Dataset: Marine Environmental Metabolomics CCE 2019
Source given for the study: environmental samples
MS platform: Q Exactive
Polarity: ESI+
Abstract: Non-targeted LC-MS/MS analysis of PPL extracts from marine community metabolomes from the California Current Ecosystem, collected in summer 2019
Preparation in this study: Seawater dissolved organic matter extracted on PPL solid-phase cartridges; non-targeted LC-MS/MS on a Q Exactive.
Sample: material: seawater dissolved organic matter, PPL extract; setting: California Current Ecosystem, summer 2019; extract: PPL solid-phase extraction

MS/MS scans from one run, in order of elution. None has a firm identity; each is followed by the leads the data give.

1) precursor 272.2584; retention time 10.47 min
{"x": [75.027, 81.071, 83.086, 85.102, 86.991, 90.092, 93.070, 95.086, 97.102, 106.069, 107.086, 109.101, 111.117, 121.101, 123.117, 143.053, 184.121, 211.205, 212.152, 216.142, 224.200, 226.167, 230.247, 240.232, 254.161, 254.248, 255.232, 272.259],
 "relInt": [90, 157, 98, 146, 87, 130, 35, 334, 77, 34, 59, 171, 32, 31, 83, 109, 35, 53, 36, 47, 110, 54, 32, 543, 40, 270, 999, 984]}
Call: Tentatively Myristoyl Ethanolamide, CCCCCCCCCCCCCC(=O)NCCO or a related isomer (C16H33NO2, [M+H]+). Likely class: Organonitrogen compounds.
Assigned peaks: 272.259: C16H34NO2+ precursor; 255.232: C16H31O2+ loss of NH3; 254.248: C16H32NO+ loss of H2O; 240.232: C15H30NO+ loss of CH4O; 123.117: C9H15+; 109.101: C8H13+; 107.086: C8H11+; 97.102: C7H13+; 95.086: C7H11+; 90.092: C4H12NO+; 85.102: C6H13+; 83.086: C6H11+; 81.071: C6H9+
Chance of each structure for C16H33NO2 [M+H]+: 61% Myristoyl Ethanolamide, CCCCCCCCCCCCCC(=O)NCCO; 8% N-(3-hydroxypropyl)tridecanamide, CCCCCCCCCCCCC(=O)NCCCO; 31% something else

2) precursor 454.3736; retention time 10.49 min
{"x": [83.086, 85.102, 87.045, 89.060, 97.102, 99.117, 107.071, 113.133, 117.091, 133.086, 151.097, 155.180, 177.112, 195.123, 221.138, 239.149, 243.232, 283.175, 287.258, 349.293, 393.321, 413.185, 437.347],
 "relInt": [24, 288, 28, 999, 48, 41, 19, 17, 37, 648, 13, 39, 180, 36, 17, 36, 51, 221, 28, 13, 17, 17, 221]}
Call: Tentatively CCCCCCCCCCCOCCOCCOCCOCCOCCOCCO or a related isomer (C23H48O7, [M+NH4]+). Likely class: Organooxygen compounds.
Assigned peaks: 437.347: C23H49O7+ loss of NH3; 283.175: C12H27O7+; 243.232: C15H31O2+; 177.112: C8H17O4+; 133.086: C6H13O3+; 99.117: C7H15+; 97.102: C7H13+; 89.060: C4H9O2+; 85.102: C6H13+
Chance of each structure for C23H48O7 [M+NH4]+: 66% CCCCCCCCCCCOCCOCCOCCOCCOCCOCCO; 34% something else

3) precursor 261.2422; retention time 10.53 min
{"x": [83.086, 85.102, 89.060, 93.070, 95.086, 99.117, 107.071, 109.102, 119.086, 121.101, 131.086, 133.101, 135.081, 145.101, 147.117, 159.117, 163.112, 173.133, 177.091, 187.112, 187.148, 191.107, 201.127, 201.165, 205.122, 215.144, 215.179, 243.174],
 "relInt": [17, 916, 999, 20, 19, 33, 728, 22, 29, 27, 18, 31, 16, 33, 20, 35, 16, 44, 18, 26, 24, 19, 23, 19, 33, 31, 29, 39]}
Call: Tentatively 2-(2-undecoxyethoxy)ethanol, CCCCCCCCCCCOCCOCCO or a related isomer (C15H32O3, [M+H]+). Likely class: Organooxygen compounds.
Assigned peaks: 107.071: C4H11O3+; 85.102: C6H13+
Chance of each structure for C15H32O3 [M+H]+: 70% 2-(2-undecoxyethoxy)ethanol, CCCCCCCCCCCOCCOCCO; 30% something else

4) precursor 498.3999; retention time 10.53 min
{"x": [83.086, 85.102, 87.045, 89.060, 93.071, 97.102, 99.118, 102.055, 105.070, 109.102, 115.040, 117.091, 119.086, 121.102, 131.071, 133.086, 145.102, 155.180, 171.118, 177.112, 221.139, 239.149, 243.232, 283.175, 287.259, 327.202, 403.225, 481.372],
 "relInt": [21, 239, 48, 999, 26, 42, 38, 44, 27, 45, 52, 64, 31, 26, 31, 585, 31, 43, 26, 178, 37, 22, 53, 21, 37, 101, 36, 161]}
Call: Tentatively CCCCCCCCCCCOCCOCCOCCOCCOCCOCCOCCO or a related isomer (C25H52O8, [M+NH4]+). Likely class: Organooxygen compounds.
Assigned peaks: 327.202: C14H31O8+; 243.232: C15H31O2+; 177.112: C8H17O4+; 155.180: C11H23+; 133.086: C6H13O3+; 117.091: C6H13O2+; 115.040: C5H7O3+; 109.102: C8H13+; 97.102: C7H13+; 89.060: C4H9O2+; 87.045: C4H7O2+; 85.102: C6H13+
Chance of each structure for C25H52O8 [M+NH4]+: 54% CCCCCCCCCCCOCCOCCOCCOCCOCCOCCOCCO; 46% something else

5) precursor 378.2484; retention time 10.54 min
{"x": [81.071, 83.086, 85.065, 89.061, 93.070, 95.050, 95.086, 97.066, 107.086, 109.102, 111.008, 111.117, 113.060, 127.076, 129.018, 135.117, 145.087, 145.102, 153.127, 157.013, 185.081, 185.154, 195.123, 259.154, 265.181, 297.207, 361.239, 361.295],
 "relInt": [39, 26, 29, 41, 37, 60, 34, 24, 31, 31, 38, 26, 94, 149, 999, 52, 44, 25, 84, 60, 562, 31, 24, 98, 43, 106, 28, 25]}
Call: Tentatively Tributyl citrate, CCCCOC(=O)CC(O)(CC(=O)OCCCC)C(=O)OCCCC or a related isomer (C18H32O7, [M+NH4]+).
Assigned peaks: 297.207: C17H29O4+ loss of CH7NO3; 265.181: C16H25O3+; 185.081: C9H13O4+; 157.013: C6H5O5+; 153.127: C10H17O+; 145.087: C7H13O3+; 135.117: C10H15+; 129.018: C5H5O4+; 127.076: C7H11O2+; 113.060: C6H9O2+; 95.050: C6H7O+; 89.061: C4H9O2+

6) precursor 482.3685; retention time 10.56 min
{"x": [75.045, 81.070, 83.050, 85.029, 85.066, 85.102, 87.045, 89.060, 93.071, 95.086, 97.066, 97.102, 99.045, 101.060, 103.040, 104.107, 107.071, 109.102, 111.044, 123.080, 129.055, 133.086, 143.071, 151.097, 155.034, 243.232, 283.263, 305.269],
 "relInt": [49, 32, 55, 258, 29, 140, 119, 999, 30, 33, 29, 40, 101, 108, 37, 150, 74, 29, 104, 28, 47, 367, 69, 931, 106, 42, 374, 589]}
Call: C24H52NO8+; most likely C24H48O8 as [M+NH4]+. No structure assigned.
Assigned peaks: 305.269: C17H37O4+; 243.232: C15H31O2+; 155.034: C7H7O4+; 151.097: C6H15O4+; 143.071: C7H11O3+; 133.086: C6H13O3+; 129.055: C6H9O3+; 111.044: C6H7O2+; 107.071: C4H11O3+; 101.060: C5H9O2+; 99.045: C5H7O2+; 97.102: C7H13+; 89.060: C4H9O2+; 87.045: C4H7O2+; 85.102: C6H13+; 85.029: C4H5O2+; 83.050: C5H7O+; 75.045: C3H7O2+

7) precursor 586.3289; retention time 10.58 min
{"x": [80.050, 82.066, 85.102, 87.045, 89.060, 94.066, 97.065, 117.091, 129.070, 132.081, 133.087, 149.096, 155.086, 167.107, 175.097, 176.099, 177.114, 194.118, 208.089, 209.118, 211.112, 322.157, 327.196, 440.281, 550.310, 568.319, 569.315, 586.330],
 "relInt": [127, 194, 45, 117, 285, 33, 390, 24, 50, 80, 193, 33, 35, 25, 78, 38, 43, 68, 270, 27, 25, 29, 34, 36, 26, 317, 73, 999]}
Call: Mass differences fit H2O to 568.319. Fragments with one fitting formula: 155.086 C12H11+, 133.087 C6H13O3+, 132.081 C9H10N+, 129.070 C10H9+, 117.091 C6H13O2+, 97.065 C6H9O+, 94.066 C6H8N+, 89.060 C4H9O2+, 87.045 C4H7O2+, 85.102 C6H13+, 82.066 C5H8N+, 80.050 C5H6N+. Commonly read as 133.087 (polyethylene glycol unit), 89.060 (polyethylene glycol unit), though other structures fit.

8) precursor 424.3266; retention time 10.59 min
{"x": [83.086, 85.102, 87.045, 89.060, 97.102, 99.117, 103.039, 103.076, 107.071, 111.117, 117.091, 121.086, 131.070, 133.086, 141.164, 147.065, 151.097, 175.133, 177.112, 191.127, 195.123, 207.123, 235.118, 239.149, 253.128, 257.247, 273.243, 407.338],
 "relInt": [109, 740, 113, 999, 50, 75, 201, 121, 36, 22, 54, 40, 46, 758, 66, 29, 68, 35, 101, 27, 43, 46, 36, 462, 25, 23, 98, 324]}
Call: Tentatively CCCCCCCCCCCOCCOCCOCCOCCOCC(=O)O or a related isomer (C21H42O7, [M+NH4]+). Likely class: Carboxylic acids and derivatives.
Assigned peaks: 273.243: C16H33O3+; 239.149: C10H23O6+; 207.123: C9H19O5+; 195.123: C8H19O5+; 177.112: C8H17O4+; 151.097: C6H15O4+; 141.164: C10H21+; 133.086: C6H13O3+; 131.070: C6H11O3+; 117.091: C6H13O2+; 103.076: C5H11O2+; 103.039: C4H7O3+; 99.117: C7H15+; 97.102: C7H13+; 89.060: C4H9O2+; 87.045: C4H7O2+; 85.102: C6H13+; 83.086: C6H11+
Chance of each structure for C21H42O7 [M+NH4]+: 34% CCCCCCCCCCCOCCOCCOCCOCCOCC(=O)O; 3% CCCCCCCCCCCOC(=O)COCCOCCOCCOCCO (in silico); 63% something else

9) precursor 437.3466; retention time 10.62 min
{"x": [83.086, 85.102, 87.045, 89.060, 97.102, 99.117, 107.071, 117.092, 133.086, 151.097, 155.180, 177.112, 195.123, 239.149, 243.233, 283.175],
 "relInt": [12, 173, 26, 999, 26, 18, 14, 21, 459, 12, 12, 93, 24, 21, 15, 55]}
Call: Tentatively CCCCCCCCCCCOCCOCCOCCOCCOCCOCCO or a related isomer (C23H48O7, [M+H]+). Likely class: Organooxygen compounds.
Assigned peaks: 177.112: C8H17O4+; 133.086: C6H13O3+; 89.060: C4H9O2+; 85.102: C6H13+
Chance of each structure for C23H48O7 [M+H]+: 58% CCCCCCCCCCCOCCOCCOCCOCCOCCOCCO; 42% something else

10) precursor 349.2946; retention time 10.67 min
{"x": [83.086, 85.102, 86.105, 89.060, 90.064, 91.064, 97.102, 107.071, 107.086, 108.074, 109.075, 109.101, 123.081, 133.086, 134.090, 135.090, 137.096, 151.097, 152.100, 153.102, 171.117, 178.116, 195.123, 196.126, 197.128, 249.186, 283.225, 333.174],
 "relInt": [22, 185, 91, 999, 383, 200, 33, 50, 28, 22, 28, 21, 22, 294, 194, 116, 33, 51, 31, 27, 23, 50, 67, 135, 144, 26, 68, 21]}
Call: Tentatively 2-[2-[2-(2-undecoxyethoxy)ethoxy]ethoxy]ethanol, CCCCCCCCCCCOCCOCCOCCOCCO or a related isomer (C19H40O5, [M+H]+). Likely class: Organooxygen compounds.
Assigned peaks: 195.123: C8H19O5+; 151.097: C6H15O4+; 107.071: C4H11O3+; 85.102: C6H13+
Chance of each structure for C19H40O5 [M+H]+: 23% 2-[2-[2-(2-undecoxyethoxy)ethoxy]ethoxy]ethanol, CCCCCCCCCCCOCCOCCOCCOCCO; 77% something else

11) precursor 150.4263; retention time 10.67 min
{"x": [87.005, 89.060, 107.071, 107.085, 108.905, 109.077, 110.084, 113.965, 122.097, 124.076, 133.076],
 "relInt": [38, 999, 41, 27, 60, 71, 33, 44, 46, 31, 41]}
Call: Unassigned.

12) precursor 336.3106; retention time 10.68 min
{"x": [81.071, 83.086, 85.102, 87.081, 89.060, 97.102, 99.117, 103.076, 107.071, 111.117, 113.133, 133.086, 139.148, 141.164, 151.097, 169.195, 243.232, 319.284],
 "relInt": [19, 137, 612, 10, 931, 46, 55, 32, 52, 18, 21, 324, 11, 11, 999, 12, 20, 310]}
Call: Likely Triethylene Glycol Monododecyl Ether, CCCCCCCCCCCCOCCOCCOCCO or a close isomer (C18H38O4, [M+NH4]+). Likely class: Organooxygen compounds.
Assigned peaks: 319.284: C18H39O4+ loss of NH3; 151.097: C6H15O4+; 107.071: C4H11O3+; 99.117: C7H15+; 97.102: C7H13+; 85.102: C6H13+; 83.086: C6H11+
Chance of each structure for C18H38O4 [M+NH4]+: 72% Triethylene Glycol Monododecyl Ether, CCCCCCCCCCCCOCCOCCOCCO; 6% 2-[2-[2-(10-methylundecoxy)ethoxy]ethoxy]ethanol, CC(C)CCCCCCCCCOCCOCCOCCO; 5% 2-[2-[2-(3-methylundecoxy)ethoxy]ethoxy]ethanol, CCCCCCCCC(C)CCOCCOCCOCCO; 4% 2-[2-[2-(9-methylundecoxy)ethoxy]ethoxy]ethanol, CCC(C)CCCCCCCCOCCOCCOCCO; 3% 2-[2-[2-(5-methylundecoxy)ethoxy]ethoxy]ethanol, CCCCCCC(C)CCCCOCCOCCOCCO; 10% something else

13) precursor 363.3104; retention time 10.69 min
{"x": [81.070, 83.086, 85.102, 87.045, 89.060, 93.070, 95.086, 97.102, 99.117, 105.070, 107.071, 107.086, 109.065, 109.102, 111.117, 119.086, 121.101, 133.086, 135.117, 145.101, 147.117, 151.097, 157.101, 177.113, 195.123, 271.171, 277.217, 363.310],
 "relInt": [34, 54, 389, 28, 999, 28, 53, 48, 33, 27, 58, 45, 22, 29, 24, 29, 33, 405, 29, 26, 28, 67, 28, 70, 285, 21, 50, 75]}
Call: Tentatively 3,6,9,12-Tetraoxatetracosan-1-ol, CCCCCCCCCCCCOCCOCCOCCOCCO or a related isomer (C20H42O5, [M+H]+). Likely class: Organooxygen compounds.
Assigned peaks: 363.310: C20H43O5+ precursor; 195.123: C8H19O5+; 151.097: C6H15O4+; 107.086: C8H11+; 107.071: C4H11O3+; 97.102: C7H13+; 95.086: C7H11+; 85.102: C6H13+; 83.086: C6H11+
Chance of each structure for C20H42O5 [M+H]+: 30% 3,6,9,12-Tetraoxatetracosan-1-ol, CCCCCCCCCCCCOCCOCCOCCOCCO; 3% 2-[2-[2-[2-(3-methylundecoxy)ethoxy]ethoxy]ethoxy]ethanol, CCCCCCCCC(C)CCOCCOCCOCCOCCO; 67% something else

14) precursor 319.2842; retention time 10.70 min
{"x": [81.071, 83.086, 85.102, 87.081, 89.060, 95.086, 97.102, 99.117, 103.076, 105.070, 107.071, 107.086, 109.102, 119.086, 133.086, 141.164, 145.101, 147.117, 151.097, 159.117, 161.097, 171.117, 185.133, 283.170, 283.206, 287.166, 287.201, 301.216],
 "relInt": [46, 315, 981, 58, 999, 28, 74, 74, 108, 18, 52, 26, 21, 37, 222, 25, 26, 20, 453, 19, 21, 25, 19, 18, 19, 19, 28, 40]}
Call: Likely Triethylene Glycol Monododecyl Ether, CCCCCCCCCCCCOCCOCCOCCO or a close isomer (C18H38O4, [M+H]+). Likely class: Organooxygen compounds.
Assigned peaks: 151.097: C6H15O4+; 107.071: C4H11O3+; 103.076: C5H11O2+; 99.117: C7H15+; 97.102: C7H13+; 87.081: C5H11O+; 85.102: C6H13+; 83.086: C6H11+; 81.071: C6H9+
Chance of each structure for C18H38O4 [M+H]+: 77% Triethylene Glycol Monododecyl Ether, CCCCCCCCCCCCOCCOCCOCCO; 23% something else

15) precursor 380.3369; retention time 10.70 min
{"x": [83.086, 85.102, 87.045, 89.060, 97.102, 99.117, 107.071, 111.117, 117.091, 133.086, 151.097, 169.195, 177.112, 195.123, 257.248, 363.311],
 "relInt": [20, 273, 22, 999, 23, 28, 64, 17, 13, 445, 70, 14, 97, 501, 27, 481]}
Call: Likely 3,6,9,12-Tetraoxatetracosan-1-ol, CCCCCCCCCCCCOCCOCCOCCOCCO or a close isomer (C20H42O5, [M+NH4]+). Likely class: Organooxygen compounds.
Assigned peaks: 363.311: C20H43O5+ loss of NH3; 195.123: C8H19O5+; 151.097: C6H15O4+; 107.071: C4H11O3+; 85.102: C6H13+
Chance of each structure for C20H42O5 [M+NH4]+: 83% 3,6,9,12-Tetraoxatetracosan-1-ol, CCCCCCCCCCCCOCCOCCOCCOCCO; 6% 2-[2-[2-[2-(3-methylundecoxy)ethoxy]ethoxy]ethoxy]ethanol, CCCCCCCCC(C)CCOCCOCCOCCOCCO; 11% something else

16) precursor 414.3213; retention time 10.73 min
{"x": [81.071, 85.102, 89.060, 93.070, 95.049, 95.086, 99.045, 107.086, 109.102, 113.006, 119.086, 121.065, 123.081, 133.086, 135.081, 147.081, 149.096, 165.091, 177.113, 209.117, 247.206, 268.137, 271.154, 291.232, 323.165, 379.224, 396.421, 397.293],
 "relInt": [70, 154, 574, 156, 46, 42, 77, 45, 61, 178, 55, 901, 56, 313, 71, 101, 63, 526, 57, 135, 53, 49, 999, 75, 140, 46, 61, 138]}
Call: C23H44NO5+; most likely C23H40O5 as [M+NH4]+. No structure assigned.
Assigned peaks: 271.154: C14H23O5+; 209.117: C12H17O3+; 165.091: C10H13O2+; 149.096: C10H13O+; 147.081: C10H11O+; 135.081: C9H11O+; 123.081: C8H11O+; 121.065: C8H9O+; 119.086: C9H11+; 109.102: C8H13+; 107.086: C8H11+; 99.045: C5H7O2+; 95.086: C7H11+; 95.049: C6H7O+; 93.070: C7H9+; 85.102: C6H13+; 81.071: C6H9+
Chance of each structure for C23H40O5 [M+NH4]+: 30% CCCCCCC(C)(C)c1ccc(OCCOCCOCCOCCO)cc1; 70% something else

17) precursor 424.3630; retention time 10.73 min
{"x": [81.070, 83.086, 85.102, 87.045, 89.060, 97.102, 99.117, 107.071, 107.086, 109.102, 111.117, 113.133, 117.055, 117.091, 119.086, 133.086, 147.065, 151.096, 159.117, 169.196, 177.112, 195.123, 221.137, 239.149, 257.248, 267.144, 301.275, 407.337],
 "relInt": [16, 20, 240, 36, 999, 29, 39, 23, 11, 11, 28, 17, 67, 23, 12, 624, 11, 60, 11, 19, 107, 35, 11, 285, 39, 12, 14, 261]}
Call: Likely Laureth-5, CCCCCCCCCCCCOCCOCCOCCOCCOCCO or a close isomer (C22H46O6, [M+NH4]+). Likely class: Organooxygen compounds.
Assigned peaks: 407.337: C22H47O6+ loss of NH3; 239.149: C10H23O6+; 151.096: C6H15O4+; 117.055: C5H9O3+; 85.102: C6H13+
Chance of each structure for C22H46O6 [M+NH4]+: 82% Laureth-5, CCCCCCCCCCCCOCCOCCOCCOCCOCCO; 18% something else

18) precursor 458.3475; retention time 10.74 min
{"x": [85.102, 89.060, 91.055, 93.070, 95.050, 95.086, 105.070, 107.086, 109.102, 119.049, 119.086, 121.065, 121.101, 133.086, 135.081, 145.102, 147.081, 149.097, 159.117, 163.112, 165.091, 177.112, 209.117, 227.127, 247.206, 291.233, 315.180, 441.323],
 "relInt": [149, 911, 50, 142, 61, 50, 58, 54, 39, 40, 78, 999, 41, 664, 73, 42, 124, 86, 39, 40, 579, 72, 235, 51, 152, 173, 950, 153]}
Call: Tentatively CCCCCCCCCc1ccc(OCCOCCOCCOCCOCCO)cc1 or a related isomer (C25H44O6, [M+NH4]+). Likely class: Benzene and substituted derivatives.
Assigned peaks: 441.323: C25H45O6+ loss of NH3; 315.180: C16H27O6+; 247.206: C17H27O+; 209.117: C12H17O3+; 165.091: C10H13O2+; 163.112: C11H15O+; 149.097: C10H13O+; 147.081: C10H11O+; 145.102: C11H13+; 135.081: C9H11O+; 121.101: C9H13+; 121.065: C8H9O+; 119.086: C9H11+; 119.049: C8H7O+; 107.086: C8H11+; 105.070: C8H9+; 95.086: C7H11+; 95.050: C6H7O+; 93.070: C7H9+; 91.055: C7H7+; 85.102: C6H13+
Chance of each structure for C25H44O6 [M+NH4]+: 28% CCCCCCC(C)(C)c1ccc(OCCOCCOCCOCCOCCO)cc1; 14% CCCCCCCCCc1ccc(OCCOCCOCCOCCOCCO)cc1; 58% something else

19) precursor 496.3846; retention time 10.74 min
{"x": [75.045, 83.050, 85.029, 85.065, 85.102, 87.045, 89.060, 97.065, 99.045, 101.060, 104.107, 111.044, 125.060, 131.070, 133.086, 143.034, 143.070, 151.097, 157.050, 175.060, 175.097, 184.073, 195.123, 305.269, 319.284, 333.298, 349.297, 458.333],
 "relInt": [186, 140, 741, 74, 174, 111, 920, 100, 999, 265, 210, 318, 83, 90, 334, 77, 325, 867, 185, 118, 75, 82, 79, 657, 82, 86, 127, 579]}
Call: Tentative composition C25H54NO8+. A better scan would help confirm this.
Assigned peaks: 349.297: C19H41O5+; 305.269: C17H37O4+; 195.123: C8H19O5+; 175.097: C8H15O4+; 175.060: C7H11O5+; 157.050: C7H9O4+; 151.097: C6H15O4+; 143.070: C7H11O3+; 143.034: C6H7O4+; 133.086: C6H13O3+; 131.070: C6H11O3+; 125.060: C7H9O2+; 111.044: C6H7O2+; 101.060: C5H9O2+; 99.045: C5H7O2+; 97.065: C6H9O+; 89.060: C4H9O2+; 87.045: C4H7O2+; 85.102: C6H13+; 85.065: C5H9O+; 85.029: C4H5O2+; 83.050: C5H7O+; 75.045: C3H7O2+
